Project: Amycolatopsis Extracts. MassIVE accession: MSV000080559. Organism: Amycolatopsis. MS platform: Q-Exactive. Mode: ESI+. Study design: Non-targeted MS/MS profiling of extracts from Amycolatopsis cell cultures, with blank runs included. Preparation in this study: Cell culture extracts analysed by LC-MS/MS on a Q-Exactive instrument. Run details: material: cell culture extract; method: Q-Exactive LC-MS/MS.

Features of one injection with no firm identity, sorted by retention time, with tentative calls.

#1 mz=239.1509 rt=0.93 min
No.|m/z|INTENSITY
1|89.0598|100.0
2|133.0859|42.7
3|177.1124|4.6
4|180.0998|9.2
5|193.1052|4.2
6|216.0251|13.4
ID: [M+H]+ of C10H22O6, probably pentaethylene glycol, OCCOCCOCCOCCOCCO. Likely class: Organooxygen compounds.
Fragment ions: 177.1124 = C8H17O4+ from *CCOCCOCCOCCO; 133.0859 = C6H13O3+ from *CCOCCOCCO; 89.0598 = C4H9O2+ from *CCOCCO
Ranked candidates for C10H22O6 [M+H]+: pentaethylene glycol, OCCOCCOCCOCCOCCO (0.88); other (0.12)

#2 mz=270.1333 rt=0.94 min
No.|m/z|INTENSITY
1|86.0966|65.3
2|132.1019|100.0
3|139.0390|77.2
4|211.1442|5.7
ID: Best ion formula, uncertain: C13H20NO5+.
Fragment ions: 139.0390 = C7H7O3+ (loss of C6H13NO2); 132.1019 = C6H14NO2+ (loss of C7H6O3); 86.0966 = C5H12N+ (loss of C8H8O5)
Ranked candidates for C13H19NO5 [M+H]+: CC(C)CC(NCc1ccc(O)c(O)c1O)C(=O)O (0.14); CC(C)(C)C(NCc1ccc(O)c(O)c1O)C(=O)O (0.04); CC(C)CC(NCc1c(O)cc(O)cc1O)C(=O)O (0.03); other (0.79)

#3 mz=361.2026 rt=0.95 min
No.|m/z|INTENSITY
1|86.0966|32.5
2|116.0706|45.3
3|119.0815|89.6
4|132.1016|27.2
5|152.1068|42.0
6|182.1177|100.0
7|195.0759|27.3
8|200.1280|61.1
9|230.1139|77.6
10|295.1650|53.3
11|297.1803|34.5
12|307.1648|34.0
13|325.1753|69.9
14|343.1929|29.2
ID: Mass differences fit H2O to 343.1929. Low-mass fragments fit 119.0815 C4H11N2O2+, 116.0706 C5H10NO2+, 86.0966 C5H12N+. Commonly read as 86.0966 (leucine or isoleucine immonium), though other structures fit. Formula: undetermined. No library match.

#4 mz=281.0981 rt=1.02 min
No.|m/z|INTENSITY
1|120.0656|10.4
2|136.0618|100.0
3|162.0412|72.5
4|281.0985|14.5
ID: Tentatively 3-hydroxy-2-(7H-purin-6-ylcarbamoylamino)butanoic acid, CC(O)C(NC(=O)Nc1ncnc2nc[nH]c12)C(=O)O (C10H12N6O4, [M+H]+).
Fragment ions: 281.0985 = C10H13N6O4+ (precursor); 162.0412 = C6H4N5O+ (loss of C4H9NO3); 136.0618 = C5H6N5+ (loss of C5H7NO4); 120.0656 = C4H10NO3+ (loss of C6H3N5O)
Ranked candidates for C10H12N6O4 [M+H]+: 3-hydroxy-2-(7H-purin-6-ylcarbamoylamino)butanoic acid, CC(O)C(NC(=O)Nc1ncnc2nc[nH]c12)C(=O)O (0.66); other (0.34)

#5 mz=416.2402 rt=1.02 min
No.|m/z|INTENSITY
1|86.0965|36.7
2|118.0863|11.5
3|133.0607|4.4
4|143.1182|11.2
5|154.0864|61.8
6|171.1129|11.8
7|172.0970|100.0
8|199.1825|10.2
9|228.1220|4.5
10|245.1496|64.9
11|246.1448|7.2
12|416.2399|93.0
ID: Low-mass fragments fit 154.0864 C8H12NO2+, 143.1182 C7H15N2O+, 118.0863 C5H12NO2+, 86.0965 C5H12N+. Commonly read as 86.0965 (leucine or isoleucine immonium), though other structures fit. Candidate ion formulas, none certain: C19H34N3O7+ (score 0.47, explains 90%). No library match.

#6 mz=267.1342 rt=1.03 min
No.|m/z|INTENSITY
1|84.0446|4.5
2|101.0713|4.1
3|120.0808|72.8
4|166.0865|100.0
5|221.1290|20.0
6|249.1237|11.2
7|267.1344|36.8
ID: [M+H]+ of C13H18N2O4; probably H-Thr-Phe-OH, CC(O)C(N)C(=O)NC(Cc1ccccc1)C(=O)O or a near isomer. Likely class: Carboxylic acids and derivatives.
Fragment ions: 267.1344 = C13H19N2O4+ (precursor); 249.1237 = C13H17N2O3+ (loss of H2O); 221.1290 = C12H17N2O2+ (loss of CH2O2); 166.0865 = C9H12NO2+ (loss of C4H7NO2); 120.0808 = C8H10N+ (loss of C5H9NO4); 101.0713 = C4H9N2O+ (loss of C9H10O3); 84.0446 = C4H6NO+ (loss of C9H13NO3)
Ranked candidates for C13H18N2O4 [M+H]+: H-Thr-Phe-OH, CC(O)C(N)C(=O)NC(Cc1ccccc1)C(=O)O (0.86); other (0.14)

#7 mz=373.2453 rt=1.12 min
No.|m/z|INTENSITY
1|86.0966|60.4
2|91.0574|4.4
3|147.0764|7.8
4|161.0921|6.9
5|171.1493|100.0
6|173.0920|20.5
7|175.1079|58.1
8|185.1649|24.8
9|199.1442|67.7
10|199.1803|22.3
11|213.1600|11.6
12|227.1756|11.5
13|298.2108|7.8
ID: Ion C17H33N4O5+, likely [M+H]+ of C17H32N4O5; structure open. A better scan would help confirm this.
Fragment ions: 227.1756 = C12H23N2O2+ (loss of C5H10N2O3); 213.1600 = C11H21N2O2+ (loss of C6H12N2O3); 199.1803 = C11H23N2O+ (loss of C6H10N2O4); 199.1442 = C10H19N2O2+ (loss of C7H14N2O3); 185.1649 = C10H21N2O+ (loss of C7H12N2O4); 175.1079 = C7H15N2O3+ (loss of C10H18N2O2); 173.0920 = C7H13N2O3+; 171.1493 = C9H19N2O+; 161.0921 = C6H13N2O3+; 147.0764 = C5H11N2O3+; 86.0966 = C5H12N+

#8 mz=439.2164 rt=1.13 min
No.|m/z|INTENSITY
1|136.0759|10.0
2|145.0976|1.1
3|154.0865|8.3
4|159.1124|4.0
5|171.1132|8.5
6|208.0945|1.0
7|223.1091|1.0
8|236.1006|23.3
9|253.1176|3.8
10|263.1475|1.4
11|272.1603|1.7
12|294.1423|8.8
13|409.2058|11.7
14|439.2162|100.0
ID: Mass differences fit CH2O to 409.2058. Low-mass fragments fit 154.0865 C8H12NO2+, 136.0759 C8H10NO+. Commonly read as 136.0759 (tyrosine immonium), though other structures fit. Formula: undetermined. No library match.

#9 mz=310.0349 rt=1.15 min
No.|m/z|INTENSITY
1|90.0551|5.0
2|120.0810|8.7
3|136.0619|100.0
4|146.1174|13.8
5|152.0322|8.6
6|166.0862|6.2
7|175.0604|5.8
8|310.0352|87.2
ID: Composition C11H13NNaO6S+; not identified further. Another ion of the same compound would help confirm this.

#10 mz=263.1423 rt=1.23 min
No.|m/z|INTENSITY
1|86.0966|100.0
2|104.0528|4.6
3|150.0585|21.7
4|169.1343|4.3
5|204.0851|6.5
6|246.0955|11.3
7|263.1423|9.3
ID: [M+H]+ of C11H22N2O3S; probably Leu-met, CSCCC(NC(=O)C(N)CC(C)C)C(=O)O or a near isomer. Likely class: Carboxylic acids and derivatives.
Fragment ions: 263.1423 = C11H23N2O3S+ (precursor); 169.1343 = C9H17N2O+ (loss of C2H6O2S); 150.0585 = C5H12NO2S+ (loss of C6H11NO); 104.0528 = C4H10NS+ (loss of C7H13NO3); 86.0966 = C5H12N+ (loss of C6H11NO3S)
Ranked candidates for C11H22N2O3S [M+H]+: Leu-met, CSCCC(NC(=O)C(N)CC(C)C)C(=O)O (0.25); H-Ile-Met-OH, CCC(C)C(N)C(=O)NC(CCSC)C(=O)O (0.07); other (0.68)

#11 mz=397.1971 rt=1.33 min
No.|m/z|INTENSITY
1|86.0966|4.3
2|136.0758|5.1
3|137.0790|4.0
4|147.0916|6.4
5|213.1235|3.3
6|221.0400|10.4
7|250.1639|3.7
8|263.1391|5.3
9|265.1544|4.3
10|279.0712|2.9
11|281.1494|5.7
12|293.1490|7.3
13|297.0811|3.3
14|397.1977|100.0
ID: Mass differences fit C5H8O4 to 265.1544. Low-mass fragments fit 147.0916 C9H11N2+, 86.0966 C5H12N+. Commonly read as 86.0966 (leucine or isoleucine immonium), though other structures fit. Candidate ion formulas, none certain: C19H29N2O7+ (score 0.30, explains 79%). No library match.

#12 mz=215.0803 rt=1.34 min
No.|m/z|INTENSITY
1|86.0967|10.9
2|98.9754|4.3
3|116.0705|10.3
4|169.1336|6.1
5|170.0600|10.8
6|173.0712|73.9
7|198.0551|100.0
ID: Mass differences fit CH3NO to 170.0600. Formula: undetermined. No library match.

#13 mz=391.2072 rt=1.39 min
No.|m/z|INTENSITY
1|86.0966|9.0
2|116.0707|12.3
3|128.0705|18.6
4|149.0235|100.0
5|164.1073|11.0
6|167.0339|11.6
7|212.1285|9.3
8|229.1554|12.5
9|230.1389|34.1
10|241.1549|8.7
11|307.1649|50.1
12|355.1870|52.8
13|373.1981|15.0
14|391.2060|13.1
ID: Best ion formula, uncertain: C17H31N2O8+.
Fragment ions: 391.2060 = C17H31N2O8+ (precursor); 373.1981 = C17H29N2O7+ (loss of H2O); 355.1870 = C17H27N2O6+ (loss of 2 H2O); 307.1649 = C16H23N2O4+ (loss of CH8O4); 241.1549 = C12H21N2O3+ (loss of C5H10O5); 230.1389 = C11H20NO4+ (loss of C6H11NO4); 229.1554 = C11H21N2O3+ (loss of C6H10O5); 212.1285 = C11H18NO3+ (loss of C6H13NO5); 167.0339 = C8H7O4+; 164.1073 = C10H14NO+; 149.0235 = C8H5O3+; 128.0705 = C6H10NO2+; 116.0707 = C5H10NO2+; 86.0966 = C5H12N+

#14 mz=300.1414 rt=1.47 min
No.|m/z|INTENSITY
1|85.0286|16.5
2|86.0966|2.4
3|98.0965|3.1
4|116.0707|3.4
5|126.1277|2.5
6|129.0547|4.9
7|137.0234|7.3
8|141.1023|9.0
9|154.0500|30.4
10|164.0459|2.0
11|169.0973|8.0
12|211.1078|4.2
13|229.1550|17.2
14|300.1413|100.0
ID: Ion C12H23NNaO6+, likely [M+Na]+ of C12H23NO6; structure open. Likely class: Organooxygen compounds. Another ion of the same compound would help confirm this.
Fragment ions: 300.1413 = C12H23NNaO6+ (precursor); 154.0500 = C7H8NO3+ (loss of C5H15NaO3); 137.0234 = C7H5O3+ (loss of C5H18NNaO3); 129.0547 = C6H9O3+ (loss of C6H14NNaO3); 126.1277 = C8H16N+ (loss of C4H7NaO6); 116.0707 = C5H10NO2+ (loss of C7H13NaO4); 98.0965 = C6H12N+; 86.0966 = C5H12N+; 85.0286 = C4H5O2+

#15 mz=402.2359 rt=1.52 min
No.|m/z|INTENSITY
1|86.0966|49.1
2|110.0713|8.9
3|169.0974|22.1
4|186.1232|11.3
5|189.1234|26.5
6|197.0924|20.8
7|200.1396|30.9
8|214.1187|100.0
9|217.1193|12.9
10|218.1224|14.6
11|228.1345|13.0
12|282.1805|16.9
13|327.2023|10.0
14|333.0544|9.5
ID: Best ion formula, uncertain: C17H32N5O6+.
Fragment ions: 327.2023 = C15H27N4O4+ (loss of C2H5NO2); 282.1805 = C14H24N3O3+ (loss of C3H8N2O3); 228.1345 = C10H18N3O3+ (loss of C7H14N2O3); 217.1193 = C9H17N2O4+ (loss of C8H15N3O2); 214.1187 = C9H16N3O3+ (loss of C8H16N2O3); 200.1396 = C9H18N3O2+; 197.0924 = C9H13N2O3+; 189.1234 = C8H17N2O3+; 186.1232 = C8H16N3O2+; 169.0974 = C8H13N2O2+; 110.0713 = C5H8N3+; 86.0966 = C5H12N+

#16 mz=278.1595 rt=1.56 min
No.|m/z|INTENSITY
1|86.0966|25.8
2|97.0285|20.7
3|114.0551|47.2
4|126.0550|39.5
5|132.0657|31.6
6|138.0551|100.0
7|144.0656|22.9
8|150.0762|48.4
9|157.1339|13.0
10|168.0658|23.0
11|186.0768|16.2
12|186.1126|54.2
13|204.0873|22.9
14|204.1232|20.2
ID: Best ion formula, uncertain: C12H24NO6+.
Fragment ions: 204.1232 = C9H18NO4+ (loss of C3H6O2); 204.0873 = C8H14NO5+ (loss of C4H10O); 186.1126 = C9H16NO3+ (loss of C3H8O3); 150.0762 = C5H12NO4+ (loss of C7H12O2); 144.0656 = C6H10NO3+ (loss of C6H14O3); 138.0551 = C7H8NO2+ (loss of C5H16O4); 132.0657 = C5H10NO3+ (loss of C7H14O3); 126.0550 = C6H8NO2+ (loss of C6H16O4); 114.0551 = C5H8NO2+ (loss of C7H16O4); 97.0285 = C5H5O2+ (loss of C7H19NO4); 86.0966 = C5H12N+ (loss of C7H12O6)

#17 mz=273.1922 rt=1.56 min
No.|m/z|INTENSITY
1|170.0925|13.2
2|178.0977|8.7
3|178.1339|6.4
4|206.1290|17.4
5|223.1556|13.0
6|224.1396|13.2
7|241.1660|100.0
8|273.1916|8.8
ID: Mass differences fit CH4O to 241.1660. Candidate ion formulas, none certain: C12H25N4O3+ (score 0.73, explains 96%). If right, neutral C12H24N4O3, [M+H]+. If C12H25N4O3+: main product ions: 241.1660 C11H21N4O2+, 224.1396 C11H18N3O2+, 223.1556 C11H19N4O+, 206.1290 C11H16N3O+, 178.1339 C10H16N3+, 178.0977 C9H12N3O+, 170.0925 C7H12N3O2+. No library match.

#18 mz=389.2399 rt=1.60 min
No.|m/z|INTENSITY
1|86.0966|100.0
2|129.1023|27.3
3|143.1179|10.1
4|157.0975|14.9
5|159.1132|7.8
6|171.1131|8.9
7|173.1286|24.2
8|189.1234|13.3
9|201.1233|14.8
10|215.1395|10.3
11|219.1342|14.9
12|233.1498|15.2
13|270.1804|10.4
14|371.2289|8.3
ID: Ion C17H33N4O6+, likely [M+H]+ of C17H32N4O6; structure open. A better scan would help confirm this.
Fragment ions: 371.2289 = C17H31N4O5+ (loss of H2O); 270.1804 = C13H24N3O3+ (loss of C4H9NO3); 233.1498 = C10H21N2O4+ (loss of C7H12N2O2); 219.1342 = C9H19N2O4+ (loss of C8H14N2O2); 215.1395 = C10H19N2O3+ (loss of C7H14N2O3); 201.1233 = C9H17N2O3+ (loss of C8H16N2O3); 189.1234 = C8H17N2O3+; 173.1286 = C8H17N2O2+; 171.1131 = C8H15N2O2+; 159.1132 = C7H15N2O2+; 157.0975 = C7H13N2O2+; 143.1179 = C7H15N2O+; 129.1023 = C6H13N2O+; 86.0966 = C5H12N+

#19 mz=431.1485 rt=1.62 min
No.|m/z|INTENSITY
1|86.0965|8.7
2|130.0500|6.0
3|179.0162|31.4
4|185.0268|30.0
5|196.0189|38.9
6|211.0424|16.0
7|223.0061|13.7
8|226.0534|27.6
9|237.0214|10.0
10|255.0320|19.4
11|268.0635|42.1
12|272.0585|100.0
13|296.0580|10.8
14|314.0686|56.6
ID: Low-mass fragments fit 130.0500 C5H8NO3+, 86.0965 C5H12N+. Candidate ion formulas, none certain: C18H27N2O8S+ (score 0.36, explains 100%). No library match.

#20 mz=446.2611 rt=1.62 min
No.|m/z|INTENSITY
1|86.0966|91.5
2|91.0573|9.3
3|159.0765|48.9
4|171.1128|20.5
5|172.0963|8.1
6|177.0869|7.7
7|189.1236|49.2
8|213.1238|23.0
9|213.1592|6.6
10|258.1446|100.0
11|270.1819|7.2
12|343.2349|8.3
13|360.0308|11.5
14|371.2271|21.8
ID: Best ion formula, uncertain: C19H36N5O7+.
Fragment ions: 343.2349 = C16H31N4O4+ (loss of C3H5NO3); 270.1819 = C13H24N3O3+ (loss of C6H12N2O4); 258.1446 = C11H20N3O4+ (loss of C8H16N2O3); 213.1592 = C11H21N2O2+; 213.1238 = C10H17N2O3+; 189.1236 = C8H17N2O3+; 177.0869 = C6H13N2O4+; 172.0963 = C8H14NO3+; 171.1128 = C8H15N2O2+; 159.0765 = C6H11N2O3+; 86.0966 = C5H12N+

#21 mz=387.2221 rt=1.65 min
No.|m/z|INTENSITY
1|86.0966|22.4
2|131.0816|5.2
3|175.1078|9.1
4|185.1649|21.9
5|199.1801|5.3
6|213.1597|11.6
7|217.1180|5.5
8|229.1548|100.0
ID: Ion C17H31N4O6+, likely [M+H]+ of C17H30N4O6; structure open.
Fragment ions: 229.1548 = C11H21N2O3+ (loss of C6H10N2O3); 217.1180 = C9H17N2O4+ (loss of C8H14N2O2); 213.1597 = C11H21N2O2+ (loss of C6H10N2O4); 199.1801 = C11H23N2O+ (loss of C6H8N2O5); 185.1649 = C10H21N2O+; 175.1078 = C7H15N2O3+; 131.0816 = C5H11N2O2+; 86.0966 = C5H12N+

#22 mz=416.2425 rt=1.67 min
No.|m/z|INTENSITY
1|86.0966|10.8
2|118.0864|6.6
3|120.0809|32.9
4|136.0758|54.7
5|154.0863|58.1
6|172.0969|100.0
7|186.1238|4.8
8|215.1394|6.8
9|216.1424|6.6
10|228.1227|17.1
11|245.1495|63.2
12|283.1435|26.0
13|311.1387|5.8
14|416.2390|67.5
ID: Low-mass fragments fit 120.0809 C8H10N+, 118.0864 C5H12NO2+, 86.0966 C5H12N+. Commonly read as 120.0809 (phenylalanine immonium), though other structures fit. Formula: undetermined. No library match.

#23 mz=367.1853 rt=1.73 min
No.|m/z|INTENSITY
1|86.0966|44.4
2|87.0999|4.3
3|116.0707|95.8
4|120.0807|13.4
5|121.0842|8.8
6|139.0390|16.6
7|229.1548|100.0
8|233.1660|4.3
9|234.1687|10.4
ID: Low-mass fragments fit 120.0807 C8H10N+, 116.0707 C5H10NO2+, 86.0966 C5H12N+. Commonly read as 86.0966 (leucine or isoleucine immonium), though other structures fit. Candidate ion formulas, none certain: C18H27N2O6+ (score 0.14, explains 77%). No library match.

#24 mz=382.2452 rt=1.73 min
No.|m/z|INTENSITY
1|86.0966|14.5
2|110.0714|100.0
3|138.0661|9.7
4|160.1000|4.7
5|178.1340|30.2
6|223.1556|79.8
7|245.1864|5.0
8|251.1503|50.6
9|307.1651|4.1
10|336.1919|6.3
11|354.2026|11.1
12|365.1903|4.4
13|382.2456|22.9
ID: [M+H]+ of C18H31N5O4; a weak lead is CCC(C)C(NC(=O)C(NC(=O)C(N)Cc1cnc[nH]1)C(C)CC)C(=O)O or something close to it. Likely class: Polypeptides.
Fragment ions: 382.2456 = C18H32N5O4+ (precursor); 336.1919 = C17H26N3O4+ (loss of CH6N2); 307.1651 = C16H23N2O4+ (loss of C2H9N3); 251.1503 = C12H19N4O2+ (loss of C6H13NO2); 245.1864 = C12H25N2O3+ (loss of C6H7N3O); 223.1556 = C11H19N4O+ (loss of C7H13NO3); 178.1340 = C10H16N3+; 138.0661 = C6H8N3O+; 110.0714 = C5H8N3+; 86.0966 = C5H12N+
Ranked candidates for C18H31N5O4 [M+H]+: CC(C)CC(NC(=O)C(CC(C)C)NC(=O)C(N)Cc1cnc[nH]1)C(=O)O (0.16); CCC(C)C(NC(=O)C(CC(C)C)NC(=O)C(N)Cc1cnc[nH]1)C(=O)O (0.08); CCC(C)C(NC(=O)C(NC(=O)C(N)Cc1cnc[nH]1)C(C)CC)C(=O)O (0.08); CCC(C)C(NC(=O)C(N)Cc1cnc[nH]1)C(=O)NC(CC(C)C)C(=O)O (0.06); other (0.62)

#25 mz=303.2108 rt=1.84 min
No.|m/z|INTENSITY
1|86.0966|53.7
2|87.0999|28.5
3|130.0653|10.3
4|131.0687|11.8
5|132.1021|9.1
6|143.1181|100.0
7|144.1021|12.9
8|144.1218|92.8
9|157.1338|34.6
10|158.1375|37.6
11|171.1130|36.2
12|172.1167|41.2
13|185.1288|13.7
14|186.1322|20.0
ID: Best ion formula, uncertain: C14H28N3O4+. What was isolated is the M+1 isotope of that ion.

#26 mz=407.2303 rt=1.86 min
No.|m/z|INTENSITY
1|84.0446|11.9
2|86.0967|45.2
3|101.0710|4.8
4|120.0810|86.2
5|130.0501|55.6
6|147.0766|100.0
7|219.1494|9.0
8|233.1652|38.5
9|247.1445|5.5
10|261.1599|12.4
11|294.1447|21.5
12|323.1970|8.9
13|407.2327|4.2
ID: [M+H]+ of C20H30N4O5; a weak lead is Leu-Phe-Gln, CC(C)CC(N)C(=O)NC(Cc1ccccc1)C(=O)NC(CCC(N)=O)C(=O)O or something close to it. Likely class: Polypeptides.
Fragment ions: 407.2327 = C20H31N4O5+ (precursor); 323.1970 = C17H27N2O4+ (loss of C3H4N2O); 294.1447 = C14H20N3O4+ (loss of C6H11NO); 261.1599 = C15H21N2O2+ (loss of C5H10N2O3); 247.1445 = C14H19N2O2+ (loss of C6H12N2O3); 233.1652 = C14H21N2O+ (loss of C6H10N2O4); 219.1494 = C13H19N2O+ (loss of C7H12N2O4); 147.0766 = C5H11N2O3+; 130.0501 = C5H8NO3+; 120.0810 = C8H10N+; 101.0710 = C4H9N2O+; 86.0967 = C5H12N+; 84.0446 = C4H6NO+
Ranked candidates for C20H30N4O5 [M+H]+: Leu-Phe-Gln, CC(C)CC(N)C(=O)NC(Cc1ccccc1)C(=O)NC(CCC(N)=O)C(=O)O (0.20); Ile-Phe-Gln, CCC(C)C(N)C(=O)NC(Cc1ccccc1)C(=O)NC(CCC(N)=O)C(=O)O (0.18); other (0.62)

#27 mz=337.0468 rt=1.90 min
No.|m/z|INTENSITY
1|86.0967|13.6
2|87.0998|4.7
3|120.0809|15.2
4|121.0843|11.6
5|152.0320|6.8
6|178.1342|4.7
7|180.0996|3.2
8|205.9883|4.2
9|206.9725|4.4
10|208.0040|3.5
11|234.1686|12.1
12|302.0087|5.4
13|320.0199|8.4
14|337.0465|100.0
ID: Mass differences fit NH3 to 320.0199, H2O + NH3 to 302.0087, C5H7NO3 to 208.0040. Low-mass fragments fit 120.0809 C8H10N+, 86.0967 C5H12N+. Commonly read as 120.0809 (phenylalanine immonium), 86.0967 (leucine or isoleucine immonium), though other structures fit. Formula: undetermined. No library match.

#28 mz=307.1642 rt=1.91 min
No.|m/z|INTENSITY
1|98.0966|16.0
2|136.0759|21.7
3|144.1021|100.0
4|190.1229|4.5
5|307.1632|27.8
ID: Best ion formula, uncertain: C16H23N2O4+.
Fragment ions: 307.1632 = C16H23N2O4+ (precursor); 190.1229 = C12H16NO+ (loss of C4H7NO3); 144.1021 = C7H14NO2+ (loss of C9H9NO2); 136.0759 = C8H10NO+ (loss of C8H13NO3); 98.0966 = C6H12N+
Ranked candidates for C16H22N2O4 [M+H]+: CCOC(=O)C1CCCN1C(=O)C(N)Cc1ccc(O)cc1 (0.28); other (0.72)

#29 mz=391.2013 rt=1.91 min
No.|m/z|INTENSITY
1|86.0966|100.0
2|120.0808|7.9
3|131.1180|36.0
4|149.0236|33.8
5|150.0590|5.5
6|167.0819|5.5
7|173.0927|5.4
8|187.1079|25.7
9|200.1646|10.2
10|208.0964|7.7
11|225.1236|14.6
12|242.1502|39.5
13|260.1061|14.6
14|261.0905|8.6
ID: [M+H]+ of C16H30N4O5S; a weak lead is Leu-Gln-Met, CSCCC(NC(=O)C(CCC(N)=O)NC(=O)C(N)CC(C)C)C(=O)O or something close to it.
Fragment ions: 261.0905 = C10H17N2O4S+ (loss of C6H14N2O); 260.1061 = C10H18N3O3S+ (loss of C6H13NO2); 242.1502 = C11H20N3O3+ (loss of C5H11NO2S); 225.1236 = C11H17N2O3+ (loss of C5H14N2O2S); 208.0964 = C11H14NO3+ (loss of C5H17N3O2S); 200.1646 = C11H22NO2+ (loss of C5H9N3O3S); 187.1079 = C8H15N2O3+; 173.0927 = C7H13N2O3+; 167.0819 = C8H11N2O2+; 150.0590 = C5H12NO2S+; 149.0236 = C8H5O3+; 131.1180 = C6H15N2O+; 120.0808 = C8H10N+; 86.0966 = C5H12N+
Ranked candidates for C16H30N4O5S [M+H]+: Leu-Gln-Met, CSCCC(NC(=O)C(CCC(N)=O)NC(=O)C(N)CC(C)C)C(=O)O (0.17); Ile-Gln-Met, CCC(C)C(N)C(=O)NC(CCC(N)=O)C(=O)NC(CCSC)C(=O)O (0.05); other (0.78)
